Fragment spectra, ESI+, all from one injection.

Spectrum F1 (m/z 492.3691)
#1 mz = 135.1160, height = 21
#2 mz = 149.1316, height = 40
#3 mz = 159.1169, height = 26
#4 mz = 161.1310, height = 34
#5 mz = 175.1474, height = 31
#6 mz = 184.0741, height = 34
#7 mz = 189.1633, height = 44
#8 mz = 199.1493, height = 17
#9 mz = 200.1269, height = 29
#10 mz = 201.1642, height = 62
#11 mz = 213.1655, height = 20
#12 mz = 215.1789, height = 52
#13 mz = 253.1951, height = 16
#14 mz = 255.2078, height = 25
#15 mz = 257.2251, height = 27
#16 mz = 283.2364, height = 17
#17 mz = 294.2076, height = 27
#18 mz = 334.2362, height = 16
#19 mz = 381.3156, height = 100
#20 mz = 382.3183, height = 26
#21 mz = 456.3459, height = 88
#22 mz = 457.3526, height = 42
Fragments with one fitting formula: 159.1169 C12H15+, 135.1160 C10H15+. No formula scored well. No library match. Observed at 5.7 min.

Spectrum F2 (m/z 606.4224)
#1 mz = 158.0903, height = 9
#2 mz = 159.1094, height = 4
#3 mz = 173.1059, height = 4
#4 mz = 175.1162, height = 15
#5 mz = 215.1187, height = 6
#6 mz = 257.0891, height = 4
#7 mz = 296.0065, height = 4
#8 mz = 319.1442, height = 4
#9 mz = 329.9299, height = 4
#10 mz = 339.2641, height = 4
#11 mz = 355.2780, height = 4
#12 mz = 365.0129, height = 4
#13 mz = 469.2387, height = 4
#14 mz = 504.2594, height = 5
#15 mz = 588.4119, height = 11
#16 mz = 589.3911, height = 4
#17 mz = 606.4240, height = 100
C32H56N5O6+; most likely C32H55N5O6 as [M+H]+. No structure assigned. Observed at 4.4 min.

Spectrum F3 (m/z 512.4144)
#1 mz = 133.0853, height = 100, ion = C6H13O3+
#2 mz = 151.0994, height = 11, ion = C9H13NO+•
#3 mz = 177.1134, height = 24
#4 mz = 195.1188, height = 10
#5 mz = 196.1299, height = 6
#6 mz = 211.0783, height = 5
#7 mz = 240.1519, height = 6
#8 mz = 283.1747, height = 12, ion = C12H27O7+
#9 mz = 284.1752, height = 7
#10 mz = 327.1991, height = 19
#11 mz = 328.2081, height = 7
#12 mz = 503.1604, height = 6
Tentative composition C26H58NO8+. This spectrum alone may not be enough to confirm it. (p = 0.54). Observed at 6.5 min.
Possible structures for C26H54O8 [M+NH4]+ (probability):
  0.27 Dodecylheptaglycol, CCCCCCCCCCCCOCCOCCOCCOCCOCCOCCOCCO
  0.73 other

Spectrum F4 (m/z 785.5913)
#1 mz = 107.0867, height = 5
#2 mz = 151.0060, height = 4
#3 mz = 181.1242, height = 7
#4 mz = 184.0738, height = 4
#5 mz = 193.1155, height = 4
#6 mz = 201.1595, height = 5
#7 mz = 215.1755, height = 5
#8 mz = 221.1550, height = 4
#9 mz = 257.2321, height = 4
#10 mz = 261.1874, height = 5
#11 mz = 276.2097, height = 8
#12 mz = 286.1386, height = 4
#13 mz = 338.2707, height = 8
#14 mz = 339.2675, height = 10, ion = C24H35O+
#15 mz = 340.2687, height = 5
#16 mz = 357.2781, height = 100, ion = C24H37O2+
#17 mz = 358.2807, height = 43
#18 mz = 367.6833, height = 4
#19 mz = 421.0271, height = 4
#20 mz = 449.2712, height = 5
#21 mz = 608.1506, height = 4
#22 mz = 622.0413, height = 4
Tentative composition C48H81O8+. Another ion of the same compound would help confirm this. (p = 0.82). Observed at 5.5 min.

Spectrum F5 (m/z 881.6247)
#1 mz = 158.0822, height = 3
#2 mz = 175.1478, height = 4, ion = C13H19+
#3 mz = 201.1651, height = 6
#4 mz = 215.1787, height = 2
#5 mz = 226.1441, height = 2
#6 mz = 238.1439, height = 3
#7 mz = 252.1595, height = 2
#8 mz = 321.2579, height = 3
#9 mz = 339.2703, height = 13
#10 mz = 340.2704, height = 4
#11 mz = 414.3004, height = 100, ion = C26H40NO3+
#12 mz = 415.3044, height = 27
#13 mz = 416.3050, height = 5
#14 mz = 432.3105, height = 9, ion = C26H42NO4+
#15 mz = 433.3152, height = 3
#16 mz = 827.5886, height = 3
#17 mz = 828.5944, height = 2
#18 mz = 845.6071, height = 5
#19 mz = 846.5953, height = 4
#20 mz = 863.6096, height = 2
[M+H]+ of C52H84N2O9; best candidate, uncertain: CC(CCC(=O)NCC(=O)OC1CCC2(C)C(C1)CC(O)C1C2CCC2(C)C(C(C)CCC(=O)NCC(=O)O)CCC12)C1CCC2C3C(O)CC4CC(O)CCC4(C)C3CCC12C. (p = 0.61). Observed at 6.6 min.
Possible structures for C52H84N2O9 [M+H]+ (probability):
  0.61 CC(CCC(=O)NCC(=O)OC1CCC2(C)C(C1)CC(O)C1C2CCC2(C)C(C(C)CCC(=O)NCC(=O)O)CCC12)C1CCC2C3C(O)CC4CC(O)CCC4(C)C3CCC12C
  0.10 CC(CCC(=O)NCC(=O)O)C1CCC2C3C(O)CC4CC(OC(=O)CNC(=O)CCC(C)C5CCC6C7CCC8CC(O)CCC8(C)C7CC(O)C56C)CCC4(C)C3CCC12C
  0.03 CC(CCC(=O)NCC(=O)OC1CCC2(C)C(CCC3C2CC(O)C2(C)C(C(C)CCC(=O)NCC(=O)O)CCC32)C1)C1CCC2C3CCC4CC(O)CCC4(C)C3CC(O)C12C
  0.26 other

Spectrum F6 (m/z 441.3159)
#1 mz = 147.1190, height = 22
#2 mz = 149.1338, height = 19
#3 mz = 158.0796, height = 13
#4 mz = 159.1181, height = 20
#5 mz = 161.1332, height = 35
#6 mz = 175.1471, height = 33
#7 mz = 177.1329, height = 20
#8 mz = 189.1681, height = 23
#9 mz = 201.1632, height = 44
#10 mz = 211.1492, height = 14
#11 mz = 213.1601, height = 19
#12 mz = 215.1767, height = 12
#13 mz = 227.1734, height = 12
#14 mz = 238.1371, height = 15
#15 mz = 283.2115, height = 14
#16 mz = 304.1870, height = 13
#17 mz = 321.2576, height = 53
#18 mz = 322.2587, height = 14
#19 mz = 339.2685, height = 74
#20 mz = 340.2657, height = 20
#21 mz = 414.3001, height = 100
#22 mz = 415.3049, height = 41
No formula scored well. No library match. Observed at 6.6 min.

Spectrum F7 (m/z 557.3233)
#1 mz = 119.0878, height = 15, ion = C6H15S+
#2 mz = 126.0232, height = 31
#3 mz = 183.0426, height = 100, ion = C4H11N2O4S+
#4 mz = 201.1604, height = 24, ion = C10H21N2O2+
#5 mz = 213.1658, height = 23
#6 mz = 215.1776, height = 16
#7 mz = 229.1614, height = 21, ion = C13H25OS+
#8 mz = 229.1925, height = 16
#9 mz = 321.2611, height = 45, ion = C21H37S+
#10 mz = 322.2566, height = 16, ion = C20H36NS+
#11 mz = 339.2674, height = 84, ion = C24H35O+
#12 mz = 340.2705, height = 38
#13 mz = 368.2937, height = 17, ion = C25H38NO+
#14 mz = 396.2894, height = 69, ion = C26H38NO2+
#15 mz = 397.2950, height = 16
#16 mz = 464.2852, height = 81
#17 mz = 518.2006, height = 60
#18 mz = 519.2044, height = 34
#19 mz = 520.2113, height = 19
#20 mz = 521.3084, height = 18
#21 mz = 536.2110, height = 16
#22 mz = 537.2122, height = 23
Tentatively CC(CCC(=O)NCC(=O)NCCS(=O)(=O)O)C1CCC2C3CCC4CC(O)CCC4(C)C3CC(O)C12C or a related isomer (C28H48N2O7S, [M+H]+). Likely class: Steroids and steroid derivatives. (p = 0.59). Observed at 4.5 min.

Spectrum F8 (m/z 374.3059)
#1 mz = 100.0776, height = 31
#2 mz = 107.0851, height = 30, ion = C8H11+
#3 mz = 133.1007, height = 35, ion = C10H13+
#4 mz = 135.1167, height = 44, ion = C10H15+
#5 mz = 145.1019, height = 28
#6 mz = 147.1171, height = 75, ion = C11H15+
#7 mz = 149.1300, height = 37
#8 mz = 159.1158, height = 46, ion = C12H15+
#9 mz = 161.1302, height = 49
#10 mz = 163.1485, height = 28, ion = C12H19+
#11 mz = 175.1486, height = 44, ion = C13H19+
#12 mz = 177.1263, height = 29, ion = C12H17O+
#13 mz = 187.1457, height = 42
#14 mz = 189.1230, height = 39
#15 mz = 189.1634, height = 29, ion = C14H21+
#16 mz = 191.1442, height = 30
#17 mz = 201.1639, height = 93, ion = C15H21+
#18 mz = 211.1474, height = 28
#19 mz = 215.1796, height = 54, ion = C16H23+
#20 mz = 321.2585, height = 55
#21 mz = 339.2649, height = 100
#22 mz = 356.2947, height = 72, ion = C24H38NO+
Tentative composition C24H40NO2+. (p = 0.70). Observed at 5.0 min.
Possible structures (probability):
  0.18 CC(CCC(N)=O)C1CCC2C3CC=C4CC(O)CCC4(C)C3CCC12C as [M+H]+
  0.05 CC(CCC(N)=O)C1CCC2C3C(O)CC4CC(O)CCC4(C)C3CCC12C as [M+H-H2O]+
  0.04 CC(CCC(N)=O)C1CCC2C3CC(O)C4CC(O)CCC4(C)C3CCC12C as [M+H-H2O]+ (in silico)
  0.73 other

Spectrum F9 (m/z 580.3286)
#1 mz = 142.9399, height = 4
#2 mz = 148.0056, height = 21, ion = C4H6NO3S+
#3 mz = 307.1184, height = 4
#4 mz = 339.2582, height = 4
#5 mz = 351.1958, height = 4
#6 mz = 454.8437, height = 4
#7 mz = 455.3126, height = 100, ion = C27H44NaO4+
#8 mz = 456.3180, height = 34
#9 mz = 457.3268, height = 7, ion = C27H46NaO4+
#10 mz = 522.2292, height = 4
#11 mz = 526.2924, height = 11
#12 mz = 527.3076, height = 5
#13 mz = 544.3148, height = 5
#14 mz = 545.3111, height = 4
#15 mz = 562.3339, height = 3
C29H51NNaO7S+; most likely C29H51NO7S as [M+Na]+. No structure assigned. Likely class: Steroids and steroid derivatives. (p = 0.83). Observed at 4.8 min.
Possible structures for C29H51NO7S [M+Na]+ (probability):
  0.06 CC(CCCC(C)C1CCC2C3C(O)CC4CC(O)CCC4(C)C3CC(O)C12C)C(=O)NCCS(=O)(=O)O
  0.04 CC(CCCC(C)C1C(O)CC2C3C(O)CC4CC(O)CCC4(C)C3CCC21C)C(=O)NCCS(=O)(=O)O (in silico)
  0.03 CC(CCC(O)C(C)C1CCC2C3CCC4CC(O)CCC4(C)C3CC(O)C12C)C(=O)NCCS(=O)(=O)O (in silico)
  0.87 other

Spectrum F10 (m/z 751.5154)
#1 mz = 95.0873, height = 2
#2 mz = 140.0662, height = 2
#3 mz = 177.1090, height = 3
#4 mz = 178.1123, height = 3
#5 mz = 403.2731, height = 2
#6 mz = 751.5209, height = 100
Tentative composition C37H76NaO13+. Another ion of the same compound would help confirm this. Observed at 6.7 min.

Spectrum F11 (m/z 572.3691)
#1 mz = 104.1046, height = 19
#2 mz = 105.1117, height = 7
#3 mz = 115.9643, height = 7
#4 mz = 184.0734, height = 100, ion = C5H15NO4P+
#5 mz = 212.0087, height = 5
#6 mz = 554.3621, height = 11
A weak lead: LPC 22:4, C30H54NO7P, [M+H]+. (p = 0.51). Observed at 6.1 min.

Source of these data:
Species named by the depositors: Chordata
Mass spectrometer: maXis
Sample metadata: method: C18 reverse phase, ESI positive, maXis Impact HD; health: no disease reported; extract: methanol (100%); material: feces (bile acid extract); animal group: birds
Dataset: TEST Bile Acids
